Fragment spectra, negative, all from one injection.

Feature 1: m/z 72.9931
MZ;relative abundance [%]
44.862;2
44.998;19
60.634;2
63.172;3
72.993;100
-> Tentatively glyoxylate, O=CC(=O)O (C2H2O3, [M-H]-). A better scan would help confirm this. Estimated probability 0.58. Retention time: 1.9 min. Energy setting: 30.
Peak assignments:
72.993 C2HO3- precursor
44.998 CHO2- loss of CO
Possible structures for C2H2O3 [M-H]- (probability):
glyoxylate, O=CC(=O)O: 0.58
2,4-dioxabicyclo[1.1.0]butan-1-ol, OC12OC1O2: 0.05
3-hydroxyoxiran-2-one, O=C1OC1O: 0.04
not listed: 0.33

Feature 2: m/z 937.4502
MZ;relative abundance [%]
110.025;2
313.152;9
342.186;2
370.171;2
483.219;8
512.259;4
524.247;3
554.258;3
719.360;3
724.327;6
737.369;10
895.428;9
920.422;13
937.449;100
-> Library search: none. No confident formula. Neutral losses: NH3 to 920.422. Fragments with one fitting formula: 110.025 C5H4NO2-. Retention time: 1.9 min. Energy setting: 30.

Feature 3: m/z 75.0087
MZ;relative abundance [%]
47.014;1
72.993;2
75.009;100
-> The ion is C2H3O3-. Possibly formed in the source. Retention time: 1.9 min. Energy setting: 30.

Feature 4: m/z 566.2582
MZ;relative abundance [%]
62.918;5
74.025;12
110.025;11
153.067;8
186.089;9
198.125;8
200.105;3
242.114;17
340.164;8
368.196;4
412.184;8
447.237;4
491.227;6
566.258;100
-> Ion C24H36N7O9-, likely [M-H]- of C24H37N7O9; structure open. Likely class: Polypeptides. Estimated probability 0.82. Retention time: 1.9 min. Energy setting: 30.
Peak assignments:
566.258 C24H36N7O9- precursor
491.227 C22H31N6O7- loss of C2H5NO2
412.184 C17H26N5O7-
242.114 C10H16N3O4-
200.105 C8H14N3O3-
198.125 C9H16N3O2-
186.089 C7H12N3O3-
153.067 C7H9N2O2-
110.025 C5H4NO2-
74.025 C2H4NO2-
Possible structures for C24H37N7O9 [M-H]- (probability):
CC(NC(=O)C1CCCN1C(=O)CNC(=O)C1CC(O)CN1C(=O)CNC(=O)C1CCCN1)C(=O)NCC(=O)O (in silico): 0.10
not listed: 0.90

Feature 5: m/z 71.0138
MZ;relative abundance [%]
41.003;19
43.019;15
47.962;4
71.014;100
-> Ion C3H3O2-, likely [M-H]- of C3H4O2; structure open. Estimated probability 0.99. Retention time: 1.9 min. Energy setting: 30.
Peak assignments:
71.014 C3H3O2- precursor
43.019 C2H3O- loss of CO
41.003 C2HO- loss of CH2O

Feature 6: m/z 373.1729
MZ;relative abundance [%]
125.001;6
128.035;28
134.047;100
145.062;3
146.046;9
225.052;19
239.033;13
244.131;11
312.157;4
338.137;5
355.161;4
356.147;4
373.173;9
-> The ion is C15H25N4O7-. Another ion of the same compound would help confirm this. Retention time: 1.9 min. Energy setting: 30.

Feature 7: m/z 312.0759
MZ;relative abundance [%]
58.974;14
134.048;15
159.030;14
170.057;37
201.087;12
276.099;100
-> Ion formula probably C13H15ClN3O4-. Estimated probability 0.51. Retention time: 2.0 min. Energy setting: 30.
Peak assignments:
276.099 C13H14N3O4- loss of HCl
201.087 C8H13N2O4-
170.057 C6H8N3O3-
134.048 C4H9ClN3-

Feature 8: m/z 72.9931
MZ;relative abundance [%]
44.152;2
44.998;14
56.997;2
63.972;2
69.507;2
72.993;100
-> The ion is C2HO3-. A better scan would help confirm this. Estimated probability 0.98. Retention time: 2.0 min. Energy setting: 30.
Peak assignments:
72.993 C2HO3- precursor
44.998 CHO2- loss of CO
Possible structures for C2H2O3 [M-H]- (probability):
glyoxylate, O=CC(=O)O: 0.14
not listed: 0.86

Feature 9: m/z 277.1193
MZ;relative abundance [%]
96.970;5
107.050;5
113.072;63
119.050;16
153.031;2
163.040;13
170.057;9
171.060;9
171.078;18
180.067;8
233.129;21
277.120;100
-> [M-H]- of C14H18N2O4; a weak lead is prolyltyrosine, O=C(O)C(Cc1ccc(O)cc1)NC(=O)C1CCCN1 or something close to it. Likely class: Carboxylic acids and derivatives. Estimated probability 0.64. Retention time: 2.0 min. Energy setting: 30.
Peak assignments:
277.120 C14H17N2O4- precursor
233.129 C13H17N2O2- loss of CO2
180.067 C9H10NO3- loss of C5H7NO
171.078 C7H11N2O3-
163.040 C9H7O3-
119.050 C8H7O-
113.072 C5H9N2O-
107.050 C7H7O-
Possible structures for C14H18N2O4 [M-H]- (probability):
prolyltyrosine, O=C(O)C(Cc1ccc(O)cc1)NC(=O)C1CCCN1: 0.64
O=C(NC(=O)C1CCCN1)C(O)Cc1ccc(O)cc1 (in silico): 0.03
not listed: 0.33

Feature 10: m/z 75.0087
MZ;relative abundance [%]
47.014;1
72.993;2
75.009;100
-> The ion is C2H3O3-. Possibly formed in the source. Retention time: 2.0 min. Energy setting: 30.

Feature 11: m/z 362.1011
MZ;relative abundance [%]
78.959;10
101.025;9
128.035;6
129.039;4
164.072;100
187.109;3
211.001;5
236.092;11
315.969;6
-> Ion C15H21ClNO7-, likely [M+Cl]- of C15H21NO7; structure open. Another ion of the same compound would help confirm this. Estimated probability 0.87. Retention time: 2.0 min. Energy setting: 30.
Peak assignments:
236.092 C12H14NO4-
211.001 C6H8ClO6-
164.072 C9H10NO2-
128.035 C5H6NO3-
101.025 C4H5O3-
78.959 CClO2-

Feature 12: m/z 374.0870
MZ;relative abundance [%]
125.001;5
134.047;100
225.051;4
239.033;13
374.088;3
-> [M-H]- of C12H18N5O7P; a weak lead is CCOP(=O)(O)OCC1OC(n2cnc3c(N)ncnc32)C(O)C1O or something close to it. Likely class: Purine nucleotides. Estimated probability 0.51. Retention time: 2.0 min. Energy setting: 30.
Peak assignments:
374.088 C12H17N5O7P- precursor
239.033 C7H12O7P-
134.047 C5H4N5-
125.001 C2H6O4P-
Possible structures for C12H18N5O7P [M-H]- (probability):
CCOP(=O)(O)OCC1OC(n2cnc3c(N)ncnc32)C(O)C1O: 0.15
CCOP(=O)(O)OC1C(CO)OC(n2cnc3c(N)ncnc32)C1O (in silico): 0.11
CCOP(=O)(O)OC1C(O)C(CO)OC1n1cnc2c(N)ncnc21 (in silico): 0.04
not listed: 0.70

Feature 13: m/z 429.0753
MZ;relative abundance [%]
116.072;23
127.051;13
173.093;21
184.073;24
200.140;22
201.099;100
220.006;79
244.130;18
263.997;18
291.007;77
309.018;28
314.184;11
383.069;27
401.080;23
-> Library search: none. Candidate ion formulas, none certain: C11H17N4O14-, score 0.26. Fragments with one fitting formula: 173.093 C7H13N2O3-, 127.051 C5H7N2O2-, 116.072 C5H10NO2-. The spectrum may be mixed. Retention time: 2.0 min. Energy setting: 30.

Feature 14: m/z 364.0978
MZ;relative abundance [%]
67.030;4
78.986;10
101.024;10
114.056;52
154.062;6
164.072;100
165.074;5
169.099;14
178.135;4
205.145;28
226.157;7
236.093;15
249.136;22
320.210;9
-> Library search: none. Candidate ion formulas, none certain: C16H18N3O5S-, score 0.25. Fragments with one fitting formula: 154.062 C6H8N3O2-, 114.056 C5H8NO2-, 101.024 C4H5O3-. Retention time: 2.0 min. Energy setting: 30.

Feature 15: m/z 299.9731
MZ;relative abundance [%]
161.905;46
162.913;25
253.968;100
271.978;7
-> Reads as inorganic or metal-containing ion. Estimated probability 0.80. Retention time: 2.0 min. Energy setting: 30.

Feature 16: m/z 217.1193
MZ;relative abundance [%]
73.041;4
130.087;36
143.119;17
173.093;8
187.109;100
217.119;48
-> [M-H]- of C9H18N2O4; probably Serylleucine, CC(C)CC(NC(=O)C(N)CO)C(=O)O or a near isomer. Likely class: Carboxylic acids and derivatives. Estimated probability 0.72. Retention time: 2.0 min. Energy setting: 30.
Peak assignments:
217.119 C9H17N2O4- precursor
187.109 C8H15N2O3- loss of CH2O
173.093 C7H13N2O3- loss of C2H4O
143.119 C7H15N2O- loss of C2H2O3
130.087 C6H12NO2- loss of C3H5NO2
73.041 C2H5N2O-
Possible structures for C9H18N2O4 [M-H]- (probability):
Serylleucine, CC(C)CC(NC(=O)C(N)CO)C(=O)O: 0.39
Ser-Ile, CCC(C)C(NC(=O)C(N)CO)C(=O)O: 0.12
not listed: 0.49

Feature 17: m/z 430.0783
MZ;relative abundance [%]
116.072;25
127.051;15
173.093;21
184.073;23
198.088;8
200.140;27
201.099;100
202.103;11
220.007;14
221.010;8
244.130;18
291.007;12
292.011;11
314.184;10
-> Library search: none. No confident formula. Fragments with one fitting formula: 173.093 C7H13N2O3-, 127.051 C5H7N2O2-, 116.072 C5H10NO2-. The spectrum may be mixed. Retention time: 2.0 min. Energy setting: 30.

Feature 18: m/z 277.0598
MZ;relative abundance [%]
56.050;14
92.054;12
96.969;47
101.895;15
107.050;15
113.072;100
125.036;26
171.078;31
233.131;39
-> Ion formula probably C10H14ClN2O5-. Another ion of the same compound would help confirm this. Estimated probability 0.73. Retention time: 2.0 min. Energy setting: 30.
Peak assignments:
171.078 C7H11N2O3-
125.036 C5H5N2O2-
113.072 C5H9N2O-
107.050 C7H7O-
96.969 CH2ClO3-

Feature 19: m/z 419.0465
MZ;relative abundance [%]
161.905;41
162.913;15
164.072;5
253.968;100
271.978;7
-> Reads as inorganic or metal-containing ion. Estimated probability 0.80. Retention time: 2.0 min. Energy setting: 30.

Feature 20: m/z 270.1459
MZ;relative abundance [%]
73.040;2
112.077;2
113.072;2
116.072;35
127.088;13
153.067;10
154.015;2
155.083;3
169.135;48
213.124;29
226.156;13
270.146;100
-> [M-H]- of C12H21N3O4; a weak lead is Gly-Pro-Val, CC(C)C(NC(=O)C1CCCN1C(=O)CN)C(=O)O or something close to it. Likely class: Polypeptides. Estimated probability 0.52. Retention time: 2.0 min. Energy setting: 30.
Peak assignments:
270.146 C12H20N3O4- precursor
226.156 C11H20N3O2- loss of CO2
213.124 C10H17N2O3- loss of C2H3NO
169.135 C9H17N2O-
155.083 C7H11N2O2-
154.015 C6H4NO4-
153.067 C7H9N2O2-
127.088 C6H11N2O-
116.072 C5H10NO2-
73.040 C2H5N2O-
Possible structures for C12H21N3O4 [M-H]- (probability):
Gly-Pro-Val, CC(C)C(NC(=O)C1CCCN1C(=O)CN)C(=O)O: 0.52
not listed: 0.48

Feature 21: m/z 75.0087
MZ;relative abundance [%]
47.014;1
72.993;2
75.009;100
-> The ion is C2H3O3-. Possibly formed in the source. Retention time: 2.0 min. Energy setting: 30.

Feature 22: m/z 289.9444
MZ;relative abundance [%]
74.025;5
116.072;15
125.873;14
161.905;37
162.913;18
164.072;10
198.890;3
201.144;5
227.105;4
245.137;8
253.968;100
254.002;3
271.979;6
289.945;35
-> Reads as inorganic or metal-containing ion. Estimated probability 0.80. Retention time: 2.0 min. Energy setting: 30.

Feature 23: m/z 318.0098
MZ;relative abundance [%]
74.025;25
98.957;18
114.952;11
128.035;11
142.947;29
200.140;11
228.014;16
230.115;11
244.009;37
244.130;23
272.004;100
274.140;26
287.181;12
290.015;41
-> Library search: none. Candidate ion formulas, none certain: C10H8NO11-, score 0.58. If C10H8NO11-: fragments: 290.015 C9H8NO10-, 272.004 C9H6NO9-, 244.009 C8H6NO8-, 228.014 C8H6NO7-, 74.025 C2H4NO2-. Neutral losses: CO to 290.015, CH2O2 to 272.004, C2H2O3 to 244.009. Retention time: 2.1 min. Energy setting: 30.

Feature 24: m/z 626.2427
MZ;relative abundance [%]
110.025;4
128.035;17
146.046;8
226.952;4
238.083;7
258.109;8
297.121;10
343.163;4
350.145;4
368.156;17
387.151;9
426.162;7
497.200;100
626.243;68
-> Ion C25H36N7O12-, likely [M-H]- of C25H37N7O12; structure open. Estimated probability 0.74. Retention time: 2.1 min. Energy setting: 30.
Peak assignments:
626.243 C25H36N7O12- precursor
497.200 C20H29N6O9-
368.156 C14H26NO10-
350.145 C14H24NO9-
343.163 C14H23N4O6-
297.121 C12H17N4O5-
238.083 C10H12N3O4-
146.046 C5H8NO4-
128.035 C5H6NO3-

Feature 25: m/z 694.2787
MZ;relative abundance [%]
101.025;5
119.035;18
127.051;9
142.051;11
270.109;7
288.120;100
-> Ion C27H44N5O16-, likely [M-H]- of C27H45N5O16; structure open. Estimated probability 0.99. Retention time: 2.1 min. Energy setting: 30.
Peak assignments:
288.120 C11H18N3O6-
270.109 C11H16N3O5-
142.051 C6H8NO3-
127.051 C5H7N2O2-
119.035 C4H7O4-
101.025 C4H5O3-
Possible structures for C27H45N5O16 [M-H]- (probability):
(NAG)(NAM)-Aq, CC(=O)NC1C(OC2C(CO)OC(O)C(NC(C)=O)C2OC(C)C(=O)NC(C)C(=O)NC(CCC(=O)O)C(N)=O)OC(CO)C(O)C1O: 0.19
glucosaminylmuramyl dipeptide, CC(=O)NC(C=O)C(OC(C)C(=O)NC(C)C(=O)NC(CCC(=O)O)C(N)=O)C(OC1OC(CO)C(O)C(O)C1NC(C)=O)C(O)CO: 0.08
not listed: 0.73

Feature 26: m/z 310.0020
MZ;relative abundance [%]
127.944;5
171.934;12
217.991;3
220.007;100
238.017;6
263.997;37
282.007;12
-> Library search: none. No confident formula. Neutral losses: CO to 282.007, CH2O2 to 263.997. Retention time: 2.1 min. Energy setting: 30.

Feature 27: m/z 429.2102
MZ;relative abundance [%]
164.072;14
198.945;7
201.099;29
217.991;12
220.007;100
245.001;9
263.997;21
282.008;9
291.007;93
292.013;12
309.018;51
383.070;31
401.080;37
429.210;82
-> Ion C17H29N6O7-, likely [M-H]- of C17H30N6O7; structure open. Some main peaks are unassigned, so the spectrum may be mixed. The spectrum may be mixed. Retention time: 2.1 min. Energy setting: 30.

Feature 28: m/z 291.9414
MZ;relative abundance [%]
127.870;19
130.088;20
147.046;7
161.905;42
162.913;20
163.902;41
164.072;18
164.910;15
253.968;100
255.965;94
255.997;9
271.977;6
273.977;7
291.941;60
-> Reads as inorganic or metal-containing ion. Estimated probability 0.80. Retention time: 2.1 min. Energy setting: 30.

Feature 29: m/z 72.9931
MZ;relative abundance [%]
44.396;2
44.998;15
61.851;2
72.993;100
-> The ion is C2HO3-. A better scan would help confirm this. Estimated probability 0.98. Retention time: 2.1 min. Energy setting: 30.
Peak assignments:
72.993 C2HO3- precursor
44.998 CHO2- loss of CO
Possible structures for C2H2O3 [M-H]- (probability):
glyoxylate, O=CC(=O)O: 0.19
not listed: 0.81

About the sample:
Organism: Lacticaseibacillus casei
MS platform: Thermo Orbitrap Exploris 120
This injection: genotype: evolved strain; dose: 1.5 mM; treatment: hydrogen peroxide oxidative stress; time: 2 hours; medium: MRS; method: negative ion mode, reversed phase; material: bacterial cells
Data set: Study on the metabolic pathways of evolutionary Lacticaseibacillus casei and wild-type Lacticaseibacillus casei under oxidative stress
